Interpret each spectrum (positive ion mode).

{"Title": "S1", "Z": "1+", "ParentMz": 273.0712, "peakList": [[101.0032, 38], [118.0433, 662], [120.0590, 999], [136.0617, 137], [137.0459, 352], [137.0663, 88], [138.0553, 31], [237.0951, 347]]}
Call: Neutral losses: HCl to 237.0951. Small ions: 137.0459 C5H5N4O+, 136.0617 C5H6N5+. No formula scored well. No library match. RT 20 s.

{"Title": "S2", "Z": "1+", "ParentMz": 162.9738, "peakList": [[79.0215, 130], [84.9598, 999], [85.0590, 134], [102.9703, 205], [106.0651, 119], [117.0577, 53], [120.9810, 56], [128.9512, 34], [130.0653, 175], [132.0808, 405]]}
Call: No formula scored well. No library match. RT 22 s.

{"Title": "S3", "Z": "1+", "ParentMz": 166.0470, "peakList": [[78.9673, 272, "CH3S2+ (C3H9N3 lost)"], [86.0714, 70, "C3H8N3+ (CH4S2 lost)"], [87.0792, 448], [106.0434, 462], [106.9984, 999, "C3H7S2+ (CH5N3 lost)"], [118.0434, 118, "C3H8N3S+ (CH4S lost)"], [119.0690, 43], [124.0252, 33], [124.0868, 30], [166.0469, 851, "precursor"]]}
Call: [M+H]+ of C4H11N3S2; best candidate, uncertain: 2-[2-(methyldisulfanyl)ethyl]guanidine, CSSCCN=C(N)N. Class: Organic disulfides. RT 49 s.
Candidates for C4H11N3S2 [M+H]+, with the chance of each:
- 2-[2-(methyldisulfanyl)ethyl]guanidine, CSSCCN=C(N)N: 0.67
- something else: 0.33

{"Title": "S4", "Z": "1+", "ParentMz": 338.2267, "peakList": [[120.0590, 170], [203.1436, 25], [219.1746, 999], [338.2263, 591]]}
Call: Ranked ion formulas (unconfirmed): C18H32N3OS+, score 0.82. If right, neutral C18H31N3OS, [M+H]+. Assuming C18H32N3OS+: fragments: 219.1746 C15H23O+, 120.0590 C3H10N3S+. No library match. RT 238 s.

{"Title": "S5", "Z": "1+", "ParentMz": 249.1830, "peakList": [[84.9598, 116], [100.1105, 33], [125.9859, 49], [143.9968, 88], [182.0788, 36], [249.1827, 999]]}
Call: Best ion formula, uncertain: C14H26NaO2+. This ion alone may not settle the call. RT 270 s.

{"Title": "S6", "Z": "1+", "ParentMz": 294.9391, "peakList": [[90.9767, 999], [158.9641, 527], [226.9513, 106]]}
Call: Likely inorganic or metal-containing ion. RT 718 s.

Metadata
Sample origin: Tunicata
Mass spectrometer: 6545 Q-TOF LC/MS
Preparation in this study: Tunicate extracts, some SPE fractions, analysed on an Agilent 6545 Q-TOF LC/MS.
Method: Agilent 6545 Q-TOF LC/MS
Material: tunicate
Dataset: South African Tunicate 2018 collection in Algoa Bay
